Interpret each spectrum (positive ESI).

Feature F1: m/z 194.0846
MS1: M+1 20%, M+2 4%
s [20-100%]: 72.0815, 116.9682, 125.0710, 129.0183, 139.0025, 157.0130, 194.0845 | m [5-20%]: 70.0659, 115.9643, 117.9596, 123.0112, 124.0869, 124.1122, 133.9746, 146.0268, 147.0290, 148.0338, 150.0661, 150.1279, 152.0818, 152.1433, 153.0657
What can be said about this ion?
Best ion formula, uncertain: C7H16NO3S+. This scan alone may not settle the call. Observed at 61 s. Energy setting: 30.

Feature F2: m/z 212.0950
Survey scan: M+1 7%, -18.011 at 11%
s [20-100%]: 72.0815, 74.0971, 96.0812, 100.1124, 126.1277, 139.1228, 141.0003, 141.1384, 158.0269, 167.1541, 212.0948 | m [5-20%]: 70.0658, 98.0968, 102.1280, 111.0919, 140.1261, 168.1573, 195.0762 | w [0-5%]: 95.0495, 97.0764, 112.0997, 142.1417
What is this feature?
Best ion formula, uncertain: C7H18NO4S+. This scan alone may not settle the call. Observed at 61 s. Energy setting: 30.

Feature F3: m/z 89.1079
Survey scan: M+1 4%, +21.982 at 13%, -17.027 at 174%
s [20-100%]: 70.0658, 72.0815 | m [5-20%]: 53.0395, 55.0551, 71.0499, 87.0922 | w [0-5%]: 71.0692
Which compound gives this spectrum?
Losses from the precursor: NH3 to 72.0815. By mass alone: 87.0922 C4H11N2+, 72.0815 C4H10N+. Formula: undetermined. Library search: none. Observed at 61 s. Energy setting: 30.

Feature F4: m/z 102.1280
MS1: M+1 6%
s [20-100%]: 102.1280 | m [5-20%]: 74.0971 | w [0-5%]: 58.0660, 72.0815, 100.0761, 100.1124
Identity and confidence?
C6H16N+; most likely C6H15N as [M+H]+. No structure assigned. Class: Organonitrogen compounds. (p = 0.85). Observed at 62 s. Energy setting: 30.
Assigned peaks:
- 58.0660 = C3H8N+
- 72.0815 = C4H10N+
- 74.0971 = C4H12N+
- 102.1280 = C6H16N+ precursor
Structure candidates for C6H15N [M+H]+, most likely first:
- Triethylamine, CCN(CC)CC, p=0.43
- hexylamine, CCCCCCN, p=0.18
- methanidyl(pentan-2-yl)azanium, [CH2-][NH2+]C(C)CCC, p=0.04
- none of these, p=0.35

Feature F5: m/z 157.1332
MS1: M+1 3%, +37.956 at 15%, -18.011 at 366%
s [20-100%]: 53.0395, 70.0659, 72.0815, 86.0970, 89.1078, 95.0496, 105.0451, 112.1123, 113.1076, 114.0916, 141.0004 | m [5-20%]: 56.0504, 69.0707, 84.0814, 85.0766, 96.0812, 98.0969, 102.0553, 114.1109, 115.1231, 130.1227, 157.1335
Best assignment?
C8H17N2O+; most likely C8H16N2O as [M+H]+. No structure assigned. (p = 0.76). Observed at 64 s. Energy setting: 30.
Assigned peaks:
- 53.0395 = C4H5+
- 56.0504 = C3H6N+
- 69.0707 = C5H9+
- 70.0659 = C4H8N+
- 72.0815 = C4H10N+
- 84.0814 = C5H10N+
- 85.0766 = C4H9N2+
- 86.0970 = C5H12N+
- 89.1078 = C4H13N2+
- 96.0812 = C6H10N+
- 98.0969 = C6H12N+
- 112.1123 = C7H14N+
- 113.1076 = C6H13N2+
- 114.0916 = C6H12NO+
- 115.1231 = C6H15N2+
- 130.1227 = C7H16NO+
- 157.1335 = C8H17N2O+ precursor

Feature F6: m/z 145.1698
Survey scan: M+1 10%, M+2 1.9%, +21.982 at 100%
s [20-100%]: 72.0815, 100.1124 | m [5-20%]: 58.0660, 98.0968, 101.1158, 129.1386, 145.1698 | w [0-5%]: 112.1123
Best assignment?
Best ion formula, uncertain: C8H21N2+. This ion alone may not settle the call. (p = 0.86). Observed at 64 s. Energy setting: 30.
Assigned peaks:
- 58.0660 = C3H8N+
- 72.0815 = C4H10N+
- 100.1124 = C6H14N+
- 129.1386 = C7H17N2+
- 145.1698 = C8H21N2+ precursor

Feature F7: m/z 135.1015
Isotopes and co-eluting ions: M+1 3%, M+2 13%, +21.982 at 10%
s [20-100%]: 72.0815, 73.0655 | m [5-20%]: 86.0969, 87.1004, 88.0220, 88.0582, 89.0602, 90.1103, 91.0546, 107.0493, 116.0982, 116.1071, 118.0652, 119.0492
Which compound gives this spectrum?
[M+H]+ of C6H14O3; a weak lead is 2-(2-Ethoxyethoxy)ethanol, CCOCCOCCO or something close to it. Observed at 65 s. Energy setting: 30.

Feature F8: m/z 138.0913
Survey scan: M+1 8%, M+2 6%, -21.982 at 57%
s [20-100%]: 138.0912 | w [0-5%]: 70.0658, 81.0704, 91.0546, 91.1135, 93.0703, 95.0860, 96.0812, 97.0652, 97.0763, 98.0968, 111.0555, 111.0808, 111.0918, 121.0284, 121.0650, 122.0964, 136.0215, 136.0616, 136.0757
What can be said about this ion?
Composition C8H12NO+; not identified further. Observed at 65 s. Energy setting: 30.

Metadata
Sample origin: Mus musculus gut microbiota
Mass spectrometer: Thermo Q Exactive Orbitrap
Time: 24 h
Method: HILIC positive mode
Dose: 4 g/L
Treatment: 13C-inulin
Material: culture medium of fecal microbiota
Sample: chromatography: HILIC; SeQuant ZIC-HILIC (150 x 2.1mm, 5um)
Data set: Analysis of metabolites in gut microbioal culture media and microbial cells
